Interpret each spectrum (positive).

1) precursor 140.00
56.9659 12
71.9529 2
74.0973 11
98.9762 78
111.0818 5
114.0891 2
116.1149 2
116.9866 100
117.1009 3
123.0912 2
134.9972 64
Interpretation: Reads as inorganic or metal-containing ion. Estimated probability 0.80. Elutes at 8.0 min.

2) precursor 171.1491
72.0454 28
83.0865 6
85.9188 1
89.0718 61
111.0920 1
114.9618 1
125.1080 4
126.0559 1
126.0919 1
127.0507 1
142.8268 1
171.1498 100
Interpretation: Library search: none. No confident formula. Fragments with one fitting formula: 125.1080 C7H13N2+, 89.0718 C3H9N2O+, 83.0865 C6H11+, 72.0454 C3H6NO+. Elutes at 8.1 min.

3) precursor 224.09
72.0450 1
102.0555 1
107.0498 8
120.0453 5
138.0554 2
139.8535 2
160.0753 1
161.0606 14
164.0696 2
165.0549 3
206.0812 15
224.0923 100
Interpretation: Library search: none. No confident formula. Fragments with one fitting formula: 102.0555 C4H8NO2+, 72.0450 C3H6NO+. Elutes at 8.1 min.

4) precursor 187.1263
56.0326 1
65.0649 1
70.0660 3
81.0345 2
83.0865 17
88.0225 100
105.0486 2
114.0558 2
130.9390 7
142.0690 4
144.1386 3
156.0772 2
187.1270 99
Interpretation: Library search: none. No confident formula. Fragments with one fitting formula: 83.0865 C6H11+. Elutes at 8.1 min.

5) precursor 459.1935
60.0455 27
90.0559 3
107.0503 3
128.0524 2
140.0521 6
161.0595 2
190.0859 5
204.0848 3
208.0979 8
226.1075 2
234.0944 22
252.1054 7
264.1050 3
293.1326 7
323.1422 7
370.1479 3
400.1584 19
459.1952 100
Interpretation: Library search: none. No confident formula. Fragments with one fitting formula: 107.0503 C7H7O+, 90.0559 C3H8NO2+. Elutes at 8.1 min.

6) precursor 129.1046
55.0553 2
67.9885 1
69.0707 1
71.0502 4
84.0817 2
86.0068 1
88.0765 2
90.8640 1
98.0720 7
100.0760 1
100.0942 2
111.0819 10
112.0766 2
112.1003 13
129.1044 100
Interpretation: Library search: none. No confident formula. Fragments with one fitting formula: 112.0766 C6H10NO+, 88.0765 C4H10NO+, 84.0817 C5H10N+, 71.0502 C4H7O+, 69.0707 C5H9+. Possible markers: 84.0817 (lysine or pipecolate immonium). Elutes at 8.1 min.

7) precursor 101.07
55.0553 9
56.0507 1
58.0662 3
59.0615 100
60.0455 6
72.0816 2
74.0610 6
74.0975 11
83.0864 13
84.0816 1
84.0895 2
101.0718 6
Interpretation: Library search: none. No confident formula. Fragments with one fitting formula: 74.0610 C3H8NO+. Elutes at 8.0 min.

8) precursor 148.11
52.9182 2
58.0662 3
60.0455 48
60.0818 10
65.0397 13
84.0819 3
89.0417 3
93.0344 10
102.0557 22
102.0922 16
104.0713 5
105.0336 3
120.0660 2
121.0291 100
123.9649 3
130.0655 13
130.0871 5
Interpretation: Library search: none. No confident formula. Fragments with one fitting formula: 102.0922 C5H12NO+, 102.0557 C4H8NO2+, 60.0818 C3H10N+. Elutes at 8.0 min.

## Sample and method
Organism or sample type: Geodermatophilaceae_bacterium
Mass spectrometer: Q Exactive
Preparation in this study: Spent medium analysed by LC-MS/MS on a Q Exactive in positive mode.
Material: spent medium
Strain: URHA0031
Method: Q Exactive, positive mode, LC-MS/MS
Treatment: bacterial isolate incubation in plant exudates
Project: Avena isolates exudates uptake
MassIVE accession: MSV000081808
